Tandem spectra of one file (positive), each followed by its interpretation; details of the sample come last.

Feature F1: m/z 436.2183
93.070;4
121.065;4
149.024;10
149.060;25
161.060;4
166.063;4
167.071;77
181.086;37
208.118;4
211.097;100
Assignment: Formula candidates: C19H34NO10+ (96% of fragment height). If right, neutral C19H30O10, [M+NH4]+. RT = 7.1 min

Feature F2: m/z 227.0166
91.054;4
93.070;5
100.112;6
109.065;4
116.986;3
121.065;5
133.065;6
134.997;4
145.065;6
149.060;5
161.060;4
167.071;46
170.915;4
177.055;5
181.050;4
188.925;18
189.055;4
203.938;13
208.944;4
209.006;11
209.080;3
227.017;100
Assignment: Probably not a sample metabolite as such: calcium adduct ion, CaC7H11N2O2S+. RT = 7.1 min

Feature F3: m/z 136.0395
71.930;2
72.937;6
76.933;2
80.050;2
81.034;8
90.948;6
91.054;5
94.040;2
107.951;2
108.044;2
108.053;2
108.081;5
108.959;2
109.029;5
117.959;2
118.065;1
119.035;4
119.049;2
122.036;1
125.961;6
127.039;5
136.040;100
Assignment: Likely formula C7H5NO2 ([M+H]+, ion C7H6NO2+). RT = 7.2 min

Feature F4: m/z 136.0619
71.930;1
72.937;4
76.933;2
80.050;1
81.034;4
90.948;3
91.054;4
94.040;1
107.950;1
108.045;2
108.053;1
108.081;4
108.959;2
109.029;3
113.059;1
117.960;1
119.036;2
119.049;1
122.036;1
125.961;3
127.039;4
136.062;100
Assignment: The ion is C5H6N5+. RT = 7.2 min

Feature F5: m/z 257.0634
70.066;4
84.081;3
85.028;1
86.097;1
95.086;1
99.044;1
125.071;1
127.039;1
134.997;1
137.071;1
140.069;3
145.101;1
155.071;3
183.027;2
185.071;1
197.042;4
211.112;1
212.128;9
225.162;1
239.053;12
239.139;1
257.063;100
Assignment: Precursor loses H2O to 239.053, C2H4O2 to 197.042. Fragments with one fitting formula: 155.071 C8H11O3+, 125.071 C6H9N2O+, 99.044 C5H7O2+, 85.028 C4H5O2+, 70.066 C4H8N+. RT = 7.3 min

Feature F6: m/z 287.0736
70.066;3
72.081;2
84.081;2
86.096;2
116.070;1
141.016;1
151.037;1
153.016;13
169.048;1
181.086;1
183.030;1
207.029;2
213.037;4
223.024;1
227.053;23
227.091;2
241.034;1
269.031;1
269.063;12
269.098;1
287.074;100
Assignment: Precursor loses H2O to 269.063, C2H4O2 to 227.053. Fragments with one fitting formula: 86.096 C5H12N+, 84.081 C5H10N+, 72.081 C4H10N+, 70.066 C4H8N+. RT = 7.3 min

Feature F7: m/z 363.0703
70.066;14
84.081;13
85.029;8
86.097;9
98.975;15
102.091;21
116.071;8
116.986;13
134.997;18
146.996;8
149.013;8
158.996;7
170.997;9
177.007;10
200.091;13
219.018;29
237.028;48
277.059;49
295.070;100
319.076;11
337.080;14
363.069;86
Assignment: Fragments with one fitting formula: 102.091 C5H12NO+, 86.097 C5H12N+, 85.029 C4H5O2+, 84.081 C5H10N+, 70.066 C4H8N+. RT = 7.3 min

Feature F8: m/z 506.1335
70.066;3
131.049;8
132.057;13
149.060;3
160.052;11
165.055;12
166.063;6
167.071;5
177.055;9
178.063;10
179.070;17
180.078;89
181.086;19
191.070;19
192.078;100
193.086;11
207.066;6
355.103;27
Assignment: Formula candidates: C20H28NO12S+ (100% of fragment height). RT = 7.3 min

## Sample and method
Source given for the study: Solanum lycopersicum
Instrument: Q Exactive
Sample metadata: method: Scherzo column, positive ESI, Q Exactive; extract: methanol-water (1:1); material: soil
Title: Tomato Endophyte Positive Mode
Accession: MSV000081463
